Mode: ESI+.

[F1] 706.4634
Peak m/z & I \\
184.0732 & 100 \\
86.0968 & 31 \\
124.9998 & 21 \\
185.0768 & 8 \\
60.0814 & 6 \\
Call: The ion is C36H69NO10P+. Likely class: Glycerophospholipids. It comes off at 3.1 min.
Peak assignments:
- 184.0732 C5H15NO4P+
- 124.9998 C2H6O4P+
- 86.0968 C5H12N+
- 60.0814 C3H10N+

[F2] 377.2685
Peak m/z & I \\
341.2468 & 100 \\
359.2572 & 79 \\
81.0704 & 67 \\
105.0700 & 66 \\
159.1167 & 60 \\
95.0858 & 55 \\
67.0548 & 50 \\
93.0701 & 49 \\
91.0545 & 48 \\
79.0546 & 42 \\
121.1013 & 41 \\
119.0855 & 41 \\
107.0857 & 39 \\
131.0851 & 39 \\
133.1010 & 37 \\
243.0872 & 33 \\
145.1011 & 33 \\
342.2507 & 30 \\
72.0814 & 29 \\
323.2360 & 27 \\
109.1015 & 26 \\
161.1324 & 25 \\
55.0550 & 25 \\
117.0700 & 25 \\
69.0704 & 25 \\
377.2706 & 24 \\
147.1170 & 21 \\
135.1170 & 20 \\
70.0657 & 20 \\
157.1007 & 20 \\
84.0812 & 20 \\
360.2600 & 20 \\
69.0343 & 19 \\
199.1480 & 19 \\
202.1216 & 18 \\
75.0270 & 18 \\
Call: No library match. No formula scored well. By mass alone: 161.1324 C12H17+, 159.1167 C12H15+, 157.1007 C12H13+, 147.1170 C11H15+, 145.1011 C11H13+, 135.1170 C10H15+, 133.1010 C10H13+, 131.0851 C10H11+, 121.1013 C9H13+, 119.0855 C9H11+, 117.0700 C9H9+, 109.1015 C8H13+, 107.0857 C8H11+, 105.0700 C8H9+, 95.0858 C7H11+, 93.0701 C7H9+, 91.0545 C7H7+, 84.0812 C5H10N+, 81.0704 C6H9+, 79.0546 C6H7+, 72.0814 C4H10N+, 70.0657 C4H8N+, 69.0704 C5H9+, 69.0343 C4H5O+, 67.0548 C5H7+, 55.0550 C4H7+. It comes off at 2.6 min.

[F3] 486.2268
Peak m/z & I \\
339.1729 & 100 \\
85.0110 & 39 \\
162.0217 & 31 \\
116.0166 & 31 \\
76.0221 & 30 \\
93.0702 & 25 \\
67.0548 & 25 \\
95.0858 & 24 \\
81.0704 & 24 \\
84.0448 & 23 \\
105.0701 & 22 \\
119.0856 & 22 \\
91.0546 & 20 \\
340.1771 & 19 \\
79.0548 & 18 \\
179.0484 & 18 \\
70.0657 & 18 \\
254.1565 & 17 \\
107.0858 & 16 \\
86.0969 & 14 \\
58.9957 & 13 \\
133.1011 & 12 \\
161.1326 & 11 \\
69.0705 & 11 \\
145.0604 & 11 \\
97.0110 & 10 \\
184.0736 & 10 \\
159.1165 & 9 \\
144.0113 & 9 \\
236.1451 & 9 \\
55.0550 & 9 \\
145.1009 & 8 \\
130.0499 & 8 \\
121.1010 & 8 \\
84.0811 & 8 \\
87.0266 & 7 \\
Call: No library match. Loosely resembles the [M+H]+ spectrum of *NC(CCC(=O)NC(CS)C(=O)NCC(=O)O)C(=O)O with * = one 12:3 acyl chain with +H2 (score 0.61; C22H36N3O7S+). Tentative formulas, best first: C18H42NNaO8PS+, score 0.68; C22H36N3O7S+, score 0.11. Under C18H42NNaO8PS+: main product ions: 162.0217 C5H8NO3S+, 161.1326 C12H17+, 159.1165 C12H15+, 145.1009 C11H13+, 144.0113 C5H6NO2S+, 133.1011 C10H13+, 130.0499 C5H8NO3+, 121.1010 C9H13+, 119.0856 C9H11+, 116.0166 C4H6NOS+, 107.0858 C8H11+, 105.0701 C8H9+, 97.0110 C5H5S+, 95.0858 C7H11+, 93.0702 C7H9+, 91.0546 C7H7+, 87.0266 C4H7S+, 86.0969 C5H12N+, 85.0110 C4H5S+, 84.0811 C5H10N+, 84.0448 C4H6NO+, 81.0704 C6H9+, 79.0548 C6H7+, 76.0221 C2H6NS+, 70.0657 C4H8N+, 69.0705 C5H9+, 67.0548 C5H7+, 58.9957 C2H3S+, 55.0550 C4H7+. It comes off at 2.5 min.

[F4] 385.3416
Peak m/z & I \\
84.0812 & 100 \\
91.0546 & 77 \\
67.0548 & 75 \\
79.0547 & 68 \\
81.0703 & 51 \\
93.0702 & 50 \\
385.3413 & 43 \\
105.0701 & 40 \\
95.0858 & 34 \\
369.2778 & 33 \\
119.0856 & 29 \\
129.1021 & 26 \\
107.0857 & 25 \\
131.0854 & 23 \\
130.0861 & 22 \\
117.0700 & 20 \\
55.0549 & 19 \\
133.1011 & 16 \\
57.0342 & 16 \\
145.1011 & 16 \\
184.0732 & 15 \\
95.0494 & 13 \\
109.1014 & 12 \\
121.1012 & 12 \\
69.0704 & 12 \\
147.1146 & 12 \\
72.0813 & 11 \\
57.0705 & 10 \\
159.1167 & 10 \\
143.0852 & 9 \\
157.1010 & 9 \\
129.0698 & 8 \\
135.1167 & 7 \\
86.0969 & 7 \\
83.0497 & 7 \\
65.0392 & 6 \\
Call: C22H45N2O3+; most likely C22H44N2O3 as [M+H]+. No structure assigned. Likely class: Carboxylic acids and derivatives. It comes off at 2.8 min.
Possible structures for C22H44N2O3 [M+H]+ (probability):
- 2-amino-6-(hexadecanoylamino)hexanoic acid, CCCCCCCCCCCCCCCC(=O)NCCCCC(N)C(=O)O 0.14
- not listed 0.86
Peak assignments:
- 385.3413 C22H45N2O3+ (precursor)
- 159.1167 C12H15+
- 157.1010 C12H13+
- 145.1011 C11H13+
- 143.0852 C11H11+
- 135.1167 C10H15+
- 133.1011 C10H13+
- 131.0854 C10H11+
- 130.0861 C6H12NO2+
- 129.1021 C6H13N2O+
- 129.0698 C10H9+
- 121.1012 C9H13+
- 119.0856 C9H11+
- 117.0700 C9H9+
- 109.1014 C8H13+
- 107.0857 C8H11+
- 105.0701 C8H9+
- 95.0858 C7H11+
- 95.0494 C6H7O+
- 93.0702 C7H9+
- 91.0546 C7H7+
- 86.0969 C5H12N+
- 84.0812 C5H10N+
- 83.0497 C5H7O+
- 81.0703 C6H9+
- 79.0547 C6H7+
- 72.0813 C4H10N+
- 69.0704 C5H9+
- 67.0548 C5H7+
- 65.0392 C5H5+
- 57.0705 C4H9+
- 57.0342 C3H5O+
- 55.0549 C4H7+

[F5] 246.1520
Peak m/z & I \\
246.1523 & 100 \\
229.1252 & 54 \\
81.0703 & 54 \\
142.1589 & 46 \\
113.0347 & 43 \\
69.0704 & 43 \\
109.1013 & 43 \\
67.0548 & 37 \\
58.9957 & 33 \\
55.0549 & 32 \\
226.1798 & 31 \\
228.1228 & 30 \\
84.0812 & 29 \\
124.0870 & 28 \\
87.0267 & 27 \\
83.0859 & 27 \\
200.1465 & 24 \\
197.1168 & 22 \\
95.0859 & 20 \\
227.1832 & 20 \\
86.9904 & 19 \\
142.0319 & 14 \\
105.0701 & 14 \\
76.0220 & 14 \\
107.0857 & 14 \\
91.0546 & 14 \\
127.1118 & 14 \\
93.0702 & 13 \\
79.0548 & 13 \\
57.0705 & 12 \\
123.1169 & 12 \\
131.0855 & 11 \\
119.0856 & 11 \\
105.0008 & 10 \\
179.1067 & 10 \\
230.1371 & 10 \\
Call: C12H24NO2S+; most likely C12H23NO2S as [M+H]+. No structure assigned. It comes off at 2.7 min.
Possible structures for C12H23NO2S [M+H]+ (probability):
- 2-octyl-1,3-thiazolidine-4-carboxylic acid, CCCCCCCCC1NC(C(=O)O)CS1 0.51
- 2-heptyl-2-methyl-1,3-thiazolidine-4-carboxylic acid, CCCCCCCC1(C)NC(C(=O)O)CS1 0.04
- not listed 0.45
Peak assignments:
- 246.1523 C12H24NO2S+ (precursor)
- 229.1252 C12H21O2S+
- 200.1465 C11H22NS+
- 142.1589 C9H20N+
- 131.0855 C10H11+
- 127.1118 C8H15O+
- 123.1169 C9H15+
- 119.0856 C9H11+
- 109.1013 C8H13+
- 107.0857 C8H11+
- 105.0701 C8H9+
- 105.0008 C3H5O2S+
- 95.0859 C7H11+
- 93.0702 C7H9+
- 91.0546 C7H7+
- 87.0267 C4H7S+
- 86.9904 C3H3OS+
- 84.0812 C5H10N+
- 83.0859 C6H11+
- 81.0703 C6H9+
- 79.0548 C6H7+
- 76.0220 C2H6NS+
- 69.0704 C5H9+
- 67.0548 C5H7+
- 58.9957 C2H3S+
- 57.0705 C4H9+
- 55.0549 C4H7+

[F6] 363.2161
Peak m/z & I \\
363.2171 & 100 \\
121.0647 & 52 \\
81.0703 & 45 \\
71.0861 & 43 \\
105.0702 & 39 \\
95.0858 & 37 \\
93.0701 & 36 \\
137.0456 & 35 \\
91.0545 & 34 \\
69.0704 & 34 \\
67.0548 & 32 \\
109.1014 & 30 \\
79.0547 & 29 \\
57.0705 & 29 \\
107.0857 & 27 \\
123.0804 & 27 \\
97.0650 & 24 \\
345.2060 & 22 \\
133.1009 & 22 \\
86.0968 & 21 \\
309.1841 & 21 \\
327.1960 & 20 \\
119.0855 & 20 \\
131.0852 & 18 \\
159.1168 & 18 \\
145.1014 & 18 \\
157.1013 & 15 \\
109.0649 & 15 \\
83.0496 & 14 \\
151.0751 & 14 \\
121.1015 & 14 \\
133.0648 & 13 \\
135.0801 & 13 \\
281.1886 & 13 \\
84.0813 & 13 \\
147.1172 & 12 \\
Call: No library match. No formula scored well. Precursor loses H2O to 345.2060, 2 H2O to 327.1960, 3 H2O to 309.1841. By mass alone: 159.1168 C12H15+, 157.1013 C12H13+, 147.1172 C11H15+, 145.1014 C11H13+, 133.1009 C10H13+, 131.0852 C10H11+, 121.1015 C9H13+, 119.0855 C9H11+, 109.1014 C8H13+, 107.0857 C8H11+, 105.0702 C8H9+, 95.0858 C7H11+, 93.0701 C7H9+, 91.0545 C7H7+, 86.0968 C5H12N+, 84.0813 C5H10N+, 83.0496 C5H7O+, 81.0703 C6H9+, 79.0547 C6H7+, 71.0861 C5H11+, 69.0704 C5H9+, 67.0548 C5H7+, 57.0705 C4H9+. It comes off at 2.6 min.

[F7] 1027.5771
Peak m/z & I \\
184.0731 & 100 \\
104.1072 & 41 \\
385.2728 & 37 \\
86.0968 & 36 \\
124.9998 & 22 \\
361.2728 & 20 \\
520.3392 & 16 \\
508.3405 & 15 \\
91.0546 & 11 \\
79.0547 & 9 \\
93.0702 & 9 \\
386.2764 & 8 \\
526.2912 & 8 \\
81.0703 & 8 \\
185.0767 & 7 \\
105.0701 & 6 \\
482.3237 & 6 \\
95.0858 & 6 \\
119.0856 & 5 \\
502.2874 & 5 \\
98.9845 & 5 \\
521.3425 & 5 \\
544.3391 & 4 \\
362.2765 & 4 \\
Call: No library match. No formula scored well. By mass alone: 119.0856 C9H11+, 105.0701 C8H9+, 104.1072 C5H14NO+, 95.0858 C7H11+, 93.0702 C7H9+, 91.0546 C7H7+, 86.0968 C5H12N+, 81.0703 C6H9+, 79.0547 C6H7+. It comes off at 2.9 min.

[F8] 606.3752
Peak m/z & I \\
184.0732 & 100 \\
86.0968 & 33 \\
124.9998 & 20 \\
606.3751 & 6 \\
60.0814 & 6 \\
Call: A weak lead: PC 22:2;O, C30H56NO9P, [M+H]+. It comes off at 3.0 min.
Peak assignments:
- 606.3751 C30H57NO9P+ (precursor)
- 184.0732 C5H15NO4P+
- 124.9998 C2H6O4P+
- 86.0968 C5H12N+
- 60.0814 C3H10N+

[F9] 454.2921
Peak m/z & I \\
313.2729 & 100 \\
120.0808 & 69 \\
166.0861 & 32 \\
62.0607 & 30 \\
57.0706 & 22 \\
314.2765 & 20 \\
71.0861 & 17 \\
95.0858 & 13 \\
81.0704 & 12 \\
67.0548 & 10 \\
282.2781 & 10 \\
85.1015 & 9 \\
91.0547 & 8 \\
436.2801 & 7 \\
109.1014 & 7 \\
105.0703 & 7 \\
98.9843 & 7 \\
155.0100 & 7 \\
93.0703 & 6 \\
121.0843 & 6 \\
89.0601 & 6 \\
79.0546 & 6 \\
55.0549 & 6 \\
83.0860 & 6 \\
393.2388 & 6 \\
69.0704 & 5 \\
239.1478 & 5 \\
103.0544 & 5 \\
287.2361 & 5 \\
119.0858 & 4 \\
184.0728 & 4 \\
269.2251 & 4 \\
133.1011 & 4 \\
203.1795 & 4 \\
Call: Likely the lipid LPE 16:0 (C21H44NO7P, [M+H]+). It comes off at 3.3 min.
Peak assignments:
- 393.2388 C19H38O6P+
- 313.2729 C19H37O3+
- 287.2361 C20H31O+
- 282.2781 C18H36NO+
- 203.1795 C15H23+
- 184.0728 C5H15NO4P+
- 166.0861 C9H12NO2+
- 155.0100 C3H8O5P+
- 133.1011 C10H13+
- 120.0808 C8H10N+
- 119.0858 C9H11+
- 109.1014 C8H13+
- 105.0703 C8H9+
- 103.0544 C8H7+
- 98.9843 H4O4P+
- 95.0858 C7H11+
- 93.0703 C7H9+
- 91.0547 C7H7+
- 89.0601 C4H9O2+
- 85.1015 C6H13+
- 83.0860 C6H11+
- 81.0704 C6H9+
- 79.0546 C6H7+
- 71.0861 C5H11+
- 69.0704 C5H9+
- 67.0548 C5H7+
- 62.0607 C2H8NO+
- 57.0706 C4H9+
- 55.0549 C4H7+

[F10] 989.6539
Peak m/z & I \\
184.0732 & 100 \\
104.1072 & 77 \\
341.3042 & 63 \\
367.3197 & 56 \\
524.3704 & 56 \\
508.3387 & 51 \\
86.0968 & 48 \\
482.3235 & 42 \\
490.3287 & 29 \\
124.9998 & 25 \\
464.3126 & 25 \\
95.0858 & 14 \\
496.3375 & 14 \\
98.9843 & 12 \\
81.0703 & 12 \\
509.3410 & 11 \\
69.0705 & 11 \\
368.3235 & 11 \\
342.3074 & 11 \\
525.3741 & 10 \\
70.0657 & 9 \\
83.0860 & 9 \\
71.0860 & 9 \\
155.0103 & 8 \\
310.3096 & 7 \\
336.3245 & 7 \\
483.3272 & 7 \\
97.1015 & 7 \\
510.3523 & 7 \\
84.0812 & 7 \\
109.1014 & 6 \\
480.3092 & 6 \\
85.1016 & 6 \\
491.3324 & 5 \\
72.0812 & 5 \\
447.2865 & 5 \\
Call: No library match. No formula scored well. By mass alone: 109.1014 C8H13+, 104.1072 C5H14NO+, 97.1015 C7H13+, 95.0858 C7H11+, 86.0968 C5H12N+, 85.1016 C6H13+, 84.0812 C5H10N+, 83.0860 C6H11+, 81.0703 C6H9+, 71.0860 C5H11+, 70.0657 C4H8N+, 69.0705 C5H9+. It comes off at 3.1 min.

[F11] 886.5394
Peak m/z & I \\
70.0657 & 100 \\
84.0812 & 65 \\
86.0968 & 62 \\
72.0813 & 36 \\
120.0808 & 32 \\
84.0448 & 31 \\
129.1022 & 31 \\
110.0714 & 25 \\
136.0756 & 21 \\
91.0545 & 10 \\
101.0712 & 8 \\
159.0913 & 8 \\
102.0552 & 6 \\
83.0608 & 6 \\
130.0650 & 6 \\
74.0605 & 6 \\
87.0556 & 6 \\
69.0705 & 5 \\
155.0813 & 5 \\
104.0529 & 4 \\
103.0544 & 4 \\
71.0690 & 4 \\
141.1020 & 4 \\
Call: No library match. No formula scored well. By mass alone: 159.0913 C10H11N2+, 130.0650 C9H8N+, 120.0808 C8H10N+, 110.0714 C5H8N3+, 102.0552 C4H8NO2+, 101.0712 C4H9N2O+, 91.0545 C7H7+, 87.0556 C3H7N2O+, 86.0968 C5H12N+, 84.0812 C5H10N+, 84.0448 C4H6NO+, 83.0608 C4H7N2+, 74.0605 C3H8NO+, 72.0813 C4H10N+, 70.0657 C4H8N+. It comes off at 2.7 min.

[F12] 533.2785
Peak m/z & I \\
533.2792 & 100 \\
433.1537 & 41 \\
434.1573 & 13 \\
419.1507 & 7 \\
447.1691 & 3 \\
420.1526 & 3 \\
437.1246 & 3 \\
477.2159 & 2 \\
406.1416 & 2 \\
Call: C35H37N2O3+; most likely C35H36N2O3 as [M+H]+. No structure assigned. Likely class: Benzopyrans. It comes off at 3.1 min.
Possible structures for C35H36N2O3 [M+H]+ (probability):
- 2-Anilino-3-methyl-6-(dibutylamino)fluoran, CCCCN(CCCC)c1ccc2c(c1)Oc1cc(C)c(Nc3ccccc3)cc1C21OC(=O)c2ccccc21 0.30
- CCCCN(CCCC)c1ccc2c(c1)Oc1cc(Nc3ccccc3)c(C)cc1C21OC(=O)c2ccccc21 0.05
- CCCCN(CCCC)c1ccc2c(c1)C1(OC(=O)c3ccccc31)c1cc(Nc3ccccc3)c(C)cc1O2 0.03
- not listed 0.62
Peak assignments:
- 533.2792 C35H37N2O3+ (precursor)
- 477.2159 C31H29N2O3+
- 447.1691 C29H23N2O3+
- 433.1537 C28H21N2O3+
- 419.1507 C28H21NO3+•

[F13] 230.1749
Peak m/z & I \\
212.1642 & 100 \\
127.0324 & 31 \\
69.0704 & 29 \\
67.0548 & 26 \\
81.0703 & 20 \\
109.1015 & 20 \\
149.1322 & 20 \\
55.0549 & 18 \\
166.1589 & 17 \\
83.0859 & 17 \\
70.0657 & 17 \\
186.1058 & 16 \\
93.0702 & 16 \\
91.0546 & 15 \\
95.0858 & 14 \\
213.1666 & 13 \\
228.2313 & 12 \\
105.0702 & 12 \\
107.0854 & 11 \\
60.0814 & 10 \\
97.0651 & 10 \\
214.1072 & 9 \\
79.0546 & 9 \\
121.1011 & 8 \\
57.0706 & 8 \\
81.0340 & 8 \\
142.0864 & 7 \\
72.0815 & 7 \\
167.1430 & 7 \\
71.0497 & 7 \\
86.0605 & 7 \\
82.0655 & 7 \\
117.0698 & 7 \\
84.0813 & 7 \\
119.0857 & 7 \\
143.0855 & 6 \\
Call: C12H24NO3+; most likely C12H23NO3 as [M+H]+. No structure assigned. It comes off at 2.6 min.
Peak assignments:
- 212.1642 C12H22NO2+
- 167.1430 C11H19O+
- 166.1589 C11H20N+
- 149.1322 C11H17+
- 142.0864 C7H12NO2+
- 121.1011 C9H13+
- 119.0857 C9H11+
- 117.0698 C9H9+
- 109.1015 C8H13+
- 107.0854 C8H11+
- 105.0702 C8H9+
- 97.0651 C6H9O+
- 95.0858 C7H11+
- 93.0702 C7H9+
- 91.0546 C7H7+
- 86.0605 C4H8NO+
- 84.0813 C5H10N+
- 83.0859 C6H11+
- 82.0655 C5H8N+
- 81.0703 C6H9+
- 81.0340 C5H5O+
- 79.0546 C6H7+
- 72.0815 C4H10N+
- 71.0497 C4H7O+
- 70.0657 C4H8N+
- 69.0704 C5H9+
- 67.0548 C5H7+
- 60.0814 C3H10N+
- 57.0706 C4H9+
- 55.0549 C4H7+

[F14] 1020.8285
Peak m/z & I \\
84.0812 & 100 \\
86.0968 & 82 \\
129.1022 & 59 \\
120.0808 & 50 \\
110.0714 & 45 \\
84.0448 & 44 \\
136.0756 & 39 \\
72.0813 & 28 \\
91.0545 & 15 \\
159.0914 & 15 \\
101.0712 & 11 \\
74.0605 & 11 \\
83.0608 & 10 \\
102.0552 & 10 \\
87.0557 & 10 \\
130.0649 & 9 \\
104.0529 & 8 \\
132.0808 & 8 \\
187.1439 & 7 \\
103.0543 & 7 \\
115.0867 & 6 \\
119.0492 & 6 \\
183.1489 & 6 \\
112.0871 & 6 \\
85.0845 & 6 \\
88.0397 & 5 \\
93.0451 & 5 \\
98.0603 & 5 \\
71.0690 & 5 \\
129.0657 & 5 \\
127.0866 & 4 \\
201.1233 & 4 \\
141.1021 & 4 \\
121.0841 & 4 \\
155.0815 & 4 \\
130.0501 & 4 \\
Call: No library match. No formula scored well. By mass alone: 159.0914 C10H11N2+, 132.0808 C9H10N+, 130.0649 C9H8N+, 120.0808 C8H10N+, 115.0867 C5H11N2O+, 103.0543 C8H7+, 102.0552 C4H8NO2+, 101.0712 C4H9N2O+, 93.0451 C5H5N2+, 91.0545 C7H7+, 88.0397 C3H6NO2+, 87.0557 C3H7N2O+, 86.0968 C5H12N+, 84.0812 C5H10N+, 84.0448 C4H6NO+, 83.0608 C4H7N2+, 74.0605 C3H8NO+, 72.0813 C4H10N+. It comes off at 2.5 min.

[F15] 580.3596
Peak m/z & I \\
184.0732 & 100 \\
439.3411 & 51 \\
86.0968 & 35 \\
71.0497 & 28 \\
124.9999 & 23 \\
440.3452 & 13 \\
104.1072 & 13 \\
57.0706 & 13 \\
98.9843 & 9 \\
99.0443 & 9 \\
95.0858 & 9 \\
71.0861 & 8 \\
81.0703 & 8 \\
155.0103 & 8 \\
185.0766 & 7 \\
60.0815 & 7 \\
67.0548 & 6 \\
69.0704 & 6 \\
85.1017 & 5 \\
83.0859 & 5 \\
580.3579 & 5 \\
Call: Ion formula probably C28H55NO9P+. Likely class: Glycerophospholipids. It comes off at 3.2 min.
Peak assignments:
- 580.3579 C28H55NO9P+ (precursor)
- 439.3411 C26H47O5+
- 184.0732 C5H15NO4P+
- 155.0103 C3H8O5P+
- 124.9999 C2H6O4P+
- 104.1072 C5H14NO+
- 99.0443 C5H7O2+
- 98.9843 H4O4P+
- 95.0858 C7H11+
- 86.0968 C5H12N+
- 85.1017 C6H13+
- 83.0859 C6H11+
- 81.0703 C6H9+
- 71.0861 C5H11+
- 71.0497 C4H7O+
- 69.0704 C5H9+
- 67.0548 C5H7+
- 60.0815 C3H10N+
- 57.0706 C4H9+

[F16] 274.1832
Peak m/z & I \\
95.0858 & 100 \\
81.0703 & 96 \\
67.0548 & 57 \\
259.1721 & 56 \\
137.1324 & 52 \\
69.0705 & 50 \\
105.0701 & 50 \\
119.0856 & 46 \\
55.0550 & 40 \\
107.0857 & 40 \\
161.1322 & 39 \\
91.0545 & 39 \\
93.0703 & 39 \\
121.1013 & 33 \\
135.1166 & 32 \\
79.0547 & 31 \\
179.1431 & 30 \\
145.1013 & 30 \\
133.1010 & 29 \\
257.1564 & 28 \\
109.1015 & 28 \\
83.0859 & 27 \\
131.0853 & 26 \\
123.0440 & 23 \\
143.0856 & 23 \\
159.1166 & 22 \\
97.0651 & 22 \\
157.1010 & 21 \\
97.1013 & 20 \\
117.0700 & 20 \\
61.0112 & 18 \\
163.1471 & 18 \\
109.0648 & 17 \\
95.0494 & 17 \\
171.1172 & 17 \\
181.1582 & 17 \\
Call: Ion formula probably C14H28NO2S+. It comes off at 2.6 min.
Peak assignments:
- 257.1564 C14H25O2S+
- 181.1582 C12H21O+
- 179.1431 C12H19O+
- 161.1322 C12H17+
- 159.1166 C12H15+
- 145.1013 C11H13+
- 143.0856 C11H11+
- 137.1324 C10H17+
- 135.1166 C10H15+
- 133.1010 C10H13+
- 131.0853 C10H11+
- 123.0440 C7H7O2+
- 121.1013 C9H13+
- 119.0856 C9H11+
- 117.0700 C9H9+
- 109.1015 C8H13+
- 109.0648 C7H9O+
- 107.0857 C8H11+
- 105.0701 C8H9+
- 97.1013 C7H13+
- 97.0651 C6H9O+
- 95.0858 C7H11+
- 95.0494 C6H7O+
- 93.0703 C7H9+
- 91.0545 C7H7+
- 83.0859 C6H11+
- 81.0703 C6H9+
- 79.0547 C6H7+
- 69.0705 C5H9+
- 67.0548 C5H7+
- 61.0112 C2H5S+
- 55.0550 C4H7+

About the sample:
Sample origin: Mus musculus
Instrument: Q Exactive Plus
Study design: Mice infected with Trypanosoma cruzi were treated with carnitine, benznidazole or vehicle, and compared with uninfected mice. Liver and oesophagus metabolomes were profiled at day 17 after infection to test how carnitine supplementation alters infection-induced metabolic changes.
This injection: strain: C3H/HeJ; health: acute Chagas disease; material: liver; treatment: infected, benznidazole; time: 17 days after infection; method: C8 column, positive mode, Q Exactive Plus
Project: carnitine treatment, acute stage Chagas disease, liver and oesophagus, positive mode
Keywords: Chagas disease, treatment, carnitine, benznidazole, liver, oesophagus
